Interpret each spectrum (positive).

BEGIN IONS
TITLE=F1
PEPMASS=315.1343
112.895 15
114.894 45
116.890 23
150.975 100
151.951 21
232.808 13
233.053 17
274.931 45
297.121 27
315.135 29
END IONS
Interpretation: Neutral losses: H2O to 297.121. No formula scored well. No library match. Eluted at 0.4 min.

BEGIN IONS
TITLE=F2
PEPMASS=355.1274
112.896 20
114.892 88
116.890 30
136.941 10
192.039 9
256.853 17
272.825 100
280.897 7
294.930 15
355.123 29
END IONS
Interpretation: Ion formula probably C17H20N2NaO5+. Another ion of the same compound would help confirm this. Much of the strong signal is not assigned to this ion. Eluted at 0.4 min.

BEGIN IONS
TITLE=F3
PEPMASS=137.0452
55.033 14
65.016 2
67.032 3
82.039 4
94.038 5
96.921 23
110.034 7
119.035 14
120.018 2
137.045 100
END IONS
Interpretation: Neutral losses: H2O to 119.035, HCN to 110.034, HNCO to 94.038. Fragment formulas: 119.035 C5H3N4+, 110.034 C4H4N3O+, 82.039 C3H4N3+. C5H5N4O+; most likely C5H4N4O as [M+H]+. No structure assigned. Eluted at 0.4 min.

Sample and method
Species: Ovis aries
Material: plasma
Treatment: gestational BPA
Dose: low
Title: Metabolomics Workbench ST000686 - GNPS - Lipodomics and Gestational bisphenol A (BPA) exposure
